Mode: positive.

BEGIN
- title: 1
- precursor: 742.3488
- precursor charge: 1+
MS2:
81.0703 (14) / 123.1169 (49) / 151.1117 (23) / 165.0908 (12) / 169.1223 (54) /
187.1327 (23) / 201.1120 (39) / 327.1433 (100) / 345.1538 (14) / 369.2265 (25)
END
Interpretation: Candidate ion formulas, none certain: C32H56NO18+ (95% of fragment height). Top candidate: [M+NH4]+ of C32H52O18. Assuming C32H56NO18+: main product ions: 369.2265 C20H33O6+, 345.1538 C16H25O8+, 327.1433 C16H23O7+, 201.1120 C10H17O4+, 187.1327 C10H19O3+, 169.1223 C10H17O2+, 165.0908 C10H13O2+, 151.1117 C10H15O+, 123.1169 C9H15+, 81.0703 C6H9+. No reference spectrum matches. RT = 292 s

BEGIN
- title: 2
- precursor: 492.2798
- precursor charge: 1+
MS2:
135.0804 (8) <C9H11O+> / 163.0752 (18) <C10H11O2+> / 181.0858 (100) <C10H13O3+> / 199.0966 (11) <C10H15O4+> / 226.1436 (18) <C12H20NO3+> /
265.1443 (4) / 309.1313 (4)
END
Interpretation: Best ion formula, uncertain: C23H42NO10+. (p = 0.64). RT = 283 s

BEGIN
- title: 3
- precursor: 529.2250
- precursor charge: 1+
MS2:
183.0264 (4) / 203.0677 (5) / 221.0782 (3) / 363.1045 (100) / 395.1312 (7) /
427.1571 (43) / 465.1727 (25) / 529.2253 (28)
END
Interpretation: No formula scored well. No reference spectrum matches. RT = 293 s

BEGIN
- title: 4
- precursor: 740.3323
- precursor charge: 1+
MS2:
81.0704 (15) <C6H9+> / 123.1169 (71) <C9H15+> / 151.1117 (28) <C10H15O+> / 165.0909 (29) <C10H13O2+> / 169.1222 (61) <C10H17O2+> /
187.1328 (24) <C10H19O3+> / 201.1120 (52) <C10H17O4+> / 211.0963 (18) <C11H15O4+> / 327.1435 (100) <C16H23O7+> / 369.2268 (20) <C20H33O6+>
END
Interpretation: C32H54NO18+; most likely C32H50O18 as [M+NH4]+. No structure assigned. (p = 0.79). RT = 300 s

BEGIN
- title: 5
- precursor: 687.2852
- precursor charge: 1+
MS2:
81.0705 (25) <C6H9+> / 95.0859 (10) <C7H11+> / 123.1170 (92) <C9H15+> / 137.0959 (11) <C9H13O+> / 151.1116 (30) <C10H15O+> /
165.0910 (19) <C10H13O2+> / 169.1222 (47) <C10H17O2+> / 187.1328 (23) <C10H19O3+> / 201.1118 (11) <C10H17O4+> / 327.1435 (100) <C16H23O7+>
END
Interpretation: Best ion formula, uncertain: C32H47O16+. Another ion of the same compound would help confirm this. (p = 0.52). RT = 305 s

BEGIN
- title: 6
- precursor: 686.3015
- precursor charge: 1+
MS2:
85.0288 (9) <C4H5O2+> / 137.0596 (19) <C8H9O2+> / 151.0755 (9) <C9H11O2+> / 163.0752 (69) <C10H11O2+> / 177.0909 (100) <C11H13O2+> /
221.1170 (41) <C13H17O3+> / 287.1275 (12) <C17H19O4+> / 313.1433 (11) <C19H21O4+> / 331.1535 (38) <C19H23O5+> / 343.1531 (11) <C20H23O5+>
END
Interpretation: [M+NH4]+ of C32H44O15; a weak lead is COc1cc(C2Oc3c(OC)cc(CCCOC4OC(CO)C(O)C(O)C4O)cc3C2COC2OC(C)C(O)C(O)C2O)ccc1O or something close to it. Likely class: 2-arylbenzofuran flavonoids. (p = 0.53). RT = 274 s.
Ranked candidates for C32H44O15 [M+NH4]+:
- COc1cc(C2Oc3c(OC)cc(CCCO)cc3C2COC2OC(COC3OC(C)C(O)C(O)C3O)C(O)C(O)C2O)ccc1O (0.18)
- COc1cc(C2Oc3c(OC)cc(CCCOC4OC(CO)C(O)C(O)C4O)cc3C2COC2OC(C)C(O)C(O)C2O)ccc1O (0.14)
- COc1cc(C2Oc3c(OC)cc(CCCO)cc3C2COC2OC(CO)C(O)C(O)C2O)ccc1OC1OC(C)C(O)C(O)C1O (in silico) (0.06)
- not listed (0.62)

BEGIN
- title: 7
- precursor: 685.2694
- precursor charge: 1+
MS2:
97.0288 (50) <C5H5O2+> / 121.1014 (41) <C9H13+> / 137.0961 (55) <C9H13O+> / 149.0961 (37) <C10H13O+> / 165.0910 (100) <C10H13O2+> /
175.0751 (38) <C11H11O2+> / 205.0860 (47) <C12H13O3+> / 235.0963 (37) <C13H15O4+> / 243.1014 (62) <C15H15O3+> / 289.1070 (58) <C16H17O5+>
END
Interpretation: Best ion formula, uncertain: C32H45O16+. (p = 0.79). RT = 303 s

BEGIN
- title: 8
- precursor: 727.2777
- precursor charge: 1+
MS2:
123.1170 (3) / 163.0740 (3) / 201.1114 (4) / 369.2288 (4) / 533.2345 (4) /
547.1857 (4) / 549.2276 (12) / 551.2456 (100) <C26H40NaO11+ (loss of C6H8O6)> / 709.2722 (4) / 727.2772 (98) <precursor>
END
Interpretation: Best ion formula, uncertain: C32H48NaO17+. This scan alone may not settle the call. (p = 0.57). RT = 298 s

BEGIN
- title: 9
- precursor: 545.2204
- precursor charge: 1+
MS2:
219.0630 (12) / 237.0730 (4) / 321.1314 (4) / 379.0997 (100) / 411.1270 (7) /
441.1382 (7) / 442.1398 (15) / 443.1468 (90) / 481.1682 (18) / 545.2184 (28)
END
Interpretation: Best ion formula, uncertain: C23H38NaO13+. Another ion of the same compound would help confirm this. Some main peaks are unassigned, so the spectrum may be mixed. RT = 277 s

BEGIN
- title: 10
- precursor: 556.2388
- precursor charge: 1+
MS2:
131.0493 (23) <C9H7O+> / 137.0596 (65) <C8H9O2+> / 147.0439 (17) <C9H7O2+> / 151.0750 (23) <C9H11O2+> / 161.0596 (32) <C10H9O2+> /
163.0752 (100) <C10H11O2+> / 175.0753 (32) <C11H11O2+> / 179.0701 (28) <C10H11O3+> / 309.1112 (19) / 311.1270 (24)
END
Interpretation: [M+NH4]+ of C26H34O12; a weak lead is COc1cc(C(OC2OC(CO)C(O)C(O)C2O)C(CO)Oc2ccc(C=CCO)cc2OC)ccc1O or something close to it. (p = 0.53). RT = 247 s.
Ranked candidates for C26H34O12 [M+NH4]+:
- Citrusin A, COc1cc(C=CCO)ccc1OC(CO)C(O)c1ccc(OC2OC(CO)C(O)C(O)C2O)c(OC)c1 (0.30)
- COc1ccc(C(OC2OC(CO)C(O)C(O)C2O)C(CO)Oc2ccc(C=CCO)cc2OC)cc1O (0.13)
- COc1cc(C(OC2OC(CO)C(O)C(O)C2O)C(CO)Oc2ccc(C=CCO)cc2OC)ccc1O (0.11)
- COc1cc(C(O)C(CO)Oc2ccc(C=CCOC3OC(CO)C(O)C(O)C3O)cc2OC)ccc1O (0.07)
- COc1cc(C(O)C(COC2OC(CO)C(O)C(O)C2O)Oc2ccc(C=CCO)cc2OC)ccc1O (0.07)
- not listed (0.32)

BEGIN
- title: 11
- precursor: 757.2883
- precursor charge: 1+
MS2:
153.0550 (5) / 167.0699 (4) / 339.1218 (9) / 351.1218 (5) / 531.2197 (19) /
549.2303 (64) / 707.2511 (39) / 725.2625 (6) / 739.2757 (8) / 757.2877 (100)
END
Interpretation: Mass differences fit H2O to 739.2757. Fragments with one fitting formula: 153.0550 C8H9O3+. Candidate ion formulas, none certain: C42H45O13+ (97% of fragment height); C33H50NaO18+ (98% of fragment height); C30H49N2O20+ (100% of fragment height). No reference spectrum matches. RT = 306 s

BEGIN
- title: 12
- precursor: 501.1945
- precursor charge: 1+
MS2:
145.0647 (1) <C10H9O+> / 147.0440 (2) <C9H7O2+> / 207.0988 (2) <C10H16NaO3+> / 317.0830 (6) <C11H18NaO9+ (loss of C10H16O3)> / 335.0946 (10) <C11H20NaO10+ (loss of C10H14O2)> /
355.1354 (2) <C15H24NaO8+ (loss of C6H10O4)> / 369.1514 (2) <C16H26NaO8+ (loss of C5H8O4)> / 381.1165 (1) / 399.1244 (12) / 501.1934 (100) <precursor>
END
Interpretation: Best ion formula, uncertain: C21H34NaO12+. (p = 0.84). RT = 259 s.
Ranked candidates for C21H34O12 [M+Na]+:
- CC(C)(O)C1CC=C(C(=O)OC2OC(COC3OCC(O)C(O)C3O)C(O)C(O)C2O)CC1 (0.12)
- not listed (0.88)

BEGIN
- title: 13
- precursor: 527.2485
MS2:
81.0705 (13) <C6H9+> / 95.0859 (6) <C7H11+> / 123.1170 (52) <C9H15+> / 125.1326 (4) <C9H17+> / 151.1117 (18) <C10H15O+> /
169.1223 (37) <C10H17O2+> / 187.1328 (17) <C10H19O3+> / 327.1436 (100) <C16H23O7+> / 345.1538 (6) <C16H25O8+ (loss of C10H14O3)> / 425.1415 (74)
END
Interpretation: Best ion formula, uncertain: C26H39O11+. (p = 0.82). RT = 304 s

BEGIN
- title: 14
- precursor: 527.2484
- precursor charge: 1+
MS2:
69.0706 (8) <C5H9+> / 81.0704 (26) <C6H9+> / 85.0652 (9) <C5H9O+> / 95.0859 (13) <C7H11+> / 123.1170 (100) <C9H15+> /
151.1117 (30) <C10H15O+> / 169.1222 (58) <C10H17O2+> / 187.1328 (25) <C10H19O3+> / 327.1435 (100) <C16H23O7+> / 425.1411 (12)
END
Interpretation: Best ion formula, uncertain: C26H39O11+. (p = 0.82). RT = 302 s

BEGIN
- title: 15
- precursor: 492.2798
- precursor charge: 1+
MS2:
122.0963 (4) / 135.0804 (7) <C9H11O+> / 147.0650 (3) / 163.0753 (33) <C10H11O2+> / 181.0858 (100) <C10H13O3+> /
208.1328 (4) / 226.1440 (7) <C12H20NO3+> / 390.2120 (6) <C18H32NO8+ (loss of C5H10O2)>
END
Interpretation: Best ion formula, uncertain: C23H42NO10+. (p = 0.64). RT = 281 s

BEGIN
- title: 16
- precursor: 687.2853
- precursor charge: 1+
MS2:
81.0704 (24) <C6H9+> / 95.0859 (11) <C7H11+> / 123.1170 (91) <C9H15+> / 137.0962 (11) <C9H13O+> / 151.1117 (30) <C10H15O+> /
165.0910 (19) <C10H13O2+> / 169.1223 (55) <C10H17O2+> / 187.1328 (26) <C10H19O3+> / 201.1118 (12) <C10H17O4+> / 327.1435 (100) <C16H23O7+>
END
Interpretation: Best ion formula, uncertain: C32H47O16+. Another ion of the same compound would help confirm this. (p = 0.66). RT = 302 s

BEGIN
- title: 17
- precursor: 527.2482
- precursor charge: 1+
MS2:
69.0705 (8) <C5H9+> / 81.0705 (26) <C6H9+> / 85.0654 (10) <C5H9O+> / 95.0860 (12) <C7H11+> / 123.1170 (100) <C9H15+> /
151.1117 (31) <C10H15O+> / 169.1223 (56) <C10H17O2+> / 187.1328 (24) <C10H19O3+> / 327.1437 (90) <C16H23O7+> / 425.1409 (14)
END
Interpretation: Best ion formula, uncertain: C26H39O11+. (p = 0.82). RT = 302 s

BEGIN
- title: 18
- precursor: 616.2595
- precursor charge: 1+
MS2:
140.0682 (3) / 149.0594 (9) <C9H9O2+> / 153.0908 (5) <C9H13O2+> / 161.0597 (23) <C10H9O2+> / 177.0544 (16) <C10H9O3+> /
181.0858 (15) <C10H13O3+> / 191.0699 (12) <C11H11O3+> / 193.0859 (33) <C11H13O3+> / 209.0807 (100) <C11H13O4+>
END
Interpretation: [M+NH4]+ of C28H38O14; a weak lead is COc1cc(C=CCO)cc(OC)c1OC(CO)C(O)c1cc(OC)c(OC2OC(CO)C(O)C(O)C2O)c(OC)c1 or something close to it. Likely class: Lignan glycosides. (p = 0.52). RT = 257 s.
Ranked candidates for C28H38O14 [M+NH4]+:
- COc1cc(C=CCO)cc(OC)c1OC(CO)C(O)c1cc(OC)c(OC2OC(CO)C(O)C(O)C2O)c(OC)c1 (0.11)
- COc1cc(C(O)C(COC2OC(CO)C(O)C(O)C2O)Oc2c(OC)cc(C=CCO)cc2OC)cc(OC)c1O (0.09)
- COc1cc(C(O)C(CO)Oc2c(OC)cc(C=CCOC3OC(CO)C(O)C(O)C3O)cc2OC)cc(OC)c1O (0.04)
- COc1cc(C(O)C(COC2C(O)OC(CO)C(O)C2O)Oc2c(OC)cc(C=CCO)cc2OC)cc(OC)c1O (0.03)
- not listed (0.73)

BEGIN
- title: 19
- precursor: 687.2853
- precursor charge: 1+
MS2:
81.0704 (26) <C6H9+> / 95.0860 (10) <C7H11+> / 123.1170 (88) <C9H15+> / 151.1118 (27) <C10H15O+> / 165.0911 (22) <C10H13O2+> /
169.1223 (53) <C10H17O2+> / 187.1328 (24) <C10H19O3+> / 201.1124 (11) <C10H17O4+> / 211.0963 (11) <C11H15O4+> / 327.1435 (100) <C16H23O7+>
END
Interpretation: Best ion formula, uncertain: C32H47O16+. Another ion of the same compound would help confirm this. (p = 0.51). RT = 306 s

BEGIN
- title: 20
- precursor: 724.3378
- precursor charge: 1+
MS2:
81.0706 (23) <C6H9+> / 123.1170 (100) <C9H15+> / 151.1117 (34) <C10H15O+> / 165.0910 (36) <C10H13O2+> / 169.1224 (80) <C10H17O2+> /
183.1018 (20) <C10H15O3+> / 187.1328 (46) <C10H19O3+> / 201.1121 (81) <C10H17O4+> / 327.1437 (93) <C16H23O7+> / 369.2270 (52) <C20H33O6+>
END
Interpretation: C32H54NO17+; most likely C32H50O17 as [M+NH4]+. No structure assigned. (p = 0.84). RT = 305 s

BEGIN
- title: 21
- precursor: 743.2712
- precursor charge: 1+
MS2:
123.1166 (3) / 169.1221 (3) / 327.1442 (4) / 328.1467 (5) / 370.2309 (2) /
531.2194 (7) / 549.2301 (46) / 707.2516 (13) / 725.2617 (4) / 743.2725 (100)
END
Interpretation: Mass differences fit 2 H2O to 707.2516. Candidate ion formulas, none certain: C29H47N2O20+ (91% of fragment height); C42H39N4O9+ (94% of fragment height). Assuming C29H47N2O20+: fragments: 725.2617 C29H45N2O19+, 707.2516 C29H43N2O18+, 549.2301 C23H37N2O13+, 531.2194 C23H35N2O12+, 327.1442 C16H23O7+, 169.1221 C10H17O2+, 123.1166 C9H15+. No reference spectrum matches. RT = 294 s

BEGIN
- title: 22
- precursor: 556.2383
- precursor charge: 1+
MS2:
95.0495 (4) / 135.0806 (15) <C9H11O+> / 163.0753 (100) <C10H11O2+> / 181.0859 (64) <C10H13O3+>
END
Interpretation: C26H38NO12+; most likely C26H34O12 as [M+NH4]+. No structure assigned. Likely class: Prenol lipids. (p = 0.73). RT = 286 s

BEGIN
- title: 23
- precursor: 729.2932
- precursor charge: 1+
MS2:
551.2454 (14) <C26H40NaO11+ (loss of C6H10O6)> / 552.2496 (2) / 553.2607 (48) <C26H42NaO11+ (loss of C6H8O6)> / 685.2999 (3) / 711.2817 (6) <C32H48NaO16+ (loss of H2O)> /
729.2927 (100) <precursor>
END
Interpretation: Best ion formula, uncertain: C32H50NaO17+. (p = 0.57). RT = 304 s

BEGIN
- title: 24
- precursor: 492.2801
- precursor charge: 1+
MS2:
122.0966 (4) / 135.0804 (7) <C9H11O+> / 147.0650 (5) <C6H11O4+> / 163.0752 (34) <C10H11O2+> / 181.0858 (100) <C10H13O3+> /
226.1434 (8) <C12H20NO3+> / 390.2120 (5) <C18H32NO8+ (loss of C5H10O2)>
END
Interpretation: Best ion formula, uncertain: C23H42NO10+. (p = 0.64). RT = 280 s

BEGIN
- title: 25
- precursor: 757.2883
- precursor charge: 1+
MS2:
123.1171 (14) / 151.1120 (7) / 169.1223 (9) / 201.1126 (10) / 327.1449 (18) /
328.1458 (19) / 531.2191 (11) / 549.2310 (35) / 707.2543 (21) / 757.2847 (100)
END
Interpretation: Fragments with one fitting formula: 151.1120 C10H15O+, 123.1171 C9H15+. Candidate ion formulas, none certain: C33H50NaO18+ (79% of fragment height). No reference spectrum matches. RT = 301 s

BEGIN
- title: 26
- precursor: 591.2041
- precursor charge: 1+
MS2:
89.0601 (5) <C4H9O2+> / 133.0861 (4) <C6H13O3+> / 201.0370 (3) <C6H10NaO6+> / 219.0635 (4) <C10H12NaO4+> / 232.0708 (13) <C11H13NaO4+•> /
233.0789 (3) <C11H14NaO4+> / 351.1052 (11) <C15H20NaO8+> / 365.1200 (6) <C16H22NaO8+> / 429.1519 (9) <C21H26NaO8+ (loss of C6H10O5)> / 591.2043 (100) <precursor>
END
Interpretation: [M+Na]+ of C27H36O13; a weak lead is Citrusin B, COc1cc(C(O)C(CO)Oc2c(OC)cc(C=CCO)cc2OC)ccc1OC1OC(CO)C(O)C(O)C1O or something close to it. Likely class: Lignan glycosides. (p = 0.57). RT = 256 s.
Ranked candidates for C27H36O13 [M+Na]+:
- Citrusin B, COc1cc(C(O)C(CO)Oc2c(OC)cc(C=CCO)cc2OC)ccc1OC1OC(CO)C(O)C(O)C1O (0.57)
- not listed (0.43)

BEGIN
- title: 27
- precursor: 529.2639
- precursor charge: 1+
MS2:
81.0704 (36) <C6H9+> / 123.1169 (100) <C9H15+> / 137.0961 (17) <C9H13O+> / 151.1117 (26) <C10H15O+> / 165.0909 (30) <C10H13O2+> /
169.1222 (55) <C10H17O2+> / 183.1015 (15) <C10H15O3+> / 187.1328 (31) <C10H19O3+> / 201.1120 (27) <C10H17O4+> / 211.0963 (12) <C11H15O4+>
END
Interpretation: C26H41O11+; most likely C26H40O11 as [M+H]+. No structure assigned. (p = 0.81). RT = 304 s

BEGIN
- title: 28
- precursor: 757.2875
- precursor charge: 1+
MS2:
123.1165 (11) <C9H15+> / 169.1226 (11) <C10H17O2+> / 201.1118 (6) <C10H17O4+> / 327.1442 (11) <C16H23O7+> / 328.1481 (14) /
531.2184 (6) <C26H36NaO10+> / 549.2300 (22) <C26H38NaO11+> / 707.2554 (9) / 739.2769 (9) <C33H48NaO17+ (loss of H2O)> / 757.2878 (100) <precursor>
END
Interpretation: Best ion formula, uncertain: C33H50NaO18+. Another ion of the same compound would help confirm this. (p = 0.53). RT = 303 s

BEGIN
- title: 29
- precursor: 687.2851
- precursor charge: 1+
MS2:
81.0704 (24) <C6H9+> / 95.0859 (11) <C7H11+> / 123.1169 (90) <C9H15+> / 137.0961 (11) <C9H13O+> / 151.1117 (28) <C10H15O+> /
165.0909 (20) <C10H13O2+> / 169.1222 (54) <C10H17O2+> / 187.1328 (24) <C10H19O3+> / 201.1120 (11) <C10H17O4+> / 327.1435 (100) <C16H23O7+>
END
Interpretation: Best ion formula, uncertain: C32H47O16+. Another ion of the same compound would help confirm this. (p = 0.60). RT = 300 s

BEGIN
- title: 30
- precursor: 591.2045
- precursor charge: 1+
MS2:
147.0438 (3) <C9H7O2+> / 175.0365 (4) <C8H8NaO3+> / 219.0627 (4) <C10H12NaO4+> / 232.0703 (15) <C11H13NaO4+•> / 351.1046 (15) <C15H20NaO8+> /
363.1066 (2) / 365.1208 (10) <C16H22NaO8+> / 381.1170 (4) / 429.1523 (16) <C21H26NaO8+ (loss of C6H10O5)> / 591.2047 (100) <precursor>
END
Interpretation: [M+Na]+ of C27H36O13; a weak lead is Citrusin B, COc1cc(C(O)C(CO)Oc2c(OC)cc(C=CCO)cc2OC)ccc1OC1OC(CO)C(O)C(O)C1O or something close to it. Likely class: Lignan glycosides. (p = 0.61). RT = 248 s.
Ranked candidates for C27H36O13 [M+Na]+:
- Citrusin B, COc1cc(C(O)C(CO)Oc2c(OC)cc(C=CCO)cc2OC)ccc1OC1OC(CO)C(O)C(O)C1O (0.61)
- not listed (0.39)

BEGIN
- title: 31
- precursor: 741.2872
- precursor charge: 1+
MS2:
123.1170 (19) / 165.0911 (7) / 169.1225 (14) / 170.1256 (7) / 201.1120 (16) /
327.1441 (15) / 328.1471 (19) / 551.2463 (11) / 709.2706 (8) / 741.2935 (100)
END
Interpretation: Fragments with one fitting formula: 169.1225 C10H17O2+, 123.1170 C9H15+. No formula scored well. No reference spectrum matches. RT = 305 s

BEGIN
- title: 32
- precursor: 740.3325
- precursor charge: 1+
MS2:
123.1170 (64) <C9H15+> / 151.1118 (26) <C10H15O+> / 165.0909 (28) <C10H13O2+> / 169.1222 (56) <C10H17O2+> / 183.1015 (15) <C10H15O3+> /
187.1327 (20) <C10H19O3+> / 201.1121 (49) <C10H17O4+> / 211.0960 (17) <C11H15O4+> / 327.1436 (100) <C16H23O7+> / 369.2270 (20) <C20H33O6+>
END
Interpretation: C32H54NO18+; most likely C32H50O18 as [M+NH4]+. No structure assigned. (p = 0.79). RT = 301 s

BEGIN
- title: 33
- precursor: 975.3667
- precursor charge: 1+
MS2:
181.0859 (4) <C10H13O3+> / 203.0524 (12) <C6H12NaO6+> / 217.0470 (10) <C10H10NaO4+> / 319.1149 (9) <C15H20NaO6+> / 397.1103 (36) <C16H22NaO10+> /
499.1784 (100) <C21H32NaO12+>
END
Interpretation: Best ion formula, uncertain: C42H64NaO24+. This scan alone may not settle the call. (p = 0.88). RT = 273 s

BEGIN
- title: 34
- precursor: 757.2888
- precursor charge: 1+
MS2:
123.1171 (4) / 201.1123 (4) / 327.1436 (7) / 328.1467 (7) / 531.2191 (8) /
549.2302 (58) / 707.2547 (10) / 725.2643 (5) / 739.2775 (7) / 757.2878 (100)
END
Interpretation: Mass differences fit H2O to 739.2775. Fragments with one fitting formula: 123.1171 C9H15+. Candidate ion formulas, none certain: C38H46N4NaO9S+ (97% of fragment height). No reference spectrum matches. RT = 304 s

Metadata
Source: Valeriana officinalis
Mass spectrometer: Orbitrap Fusion
Setting: botanical garden, adult live plants
Material: stem
Dataset: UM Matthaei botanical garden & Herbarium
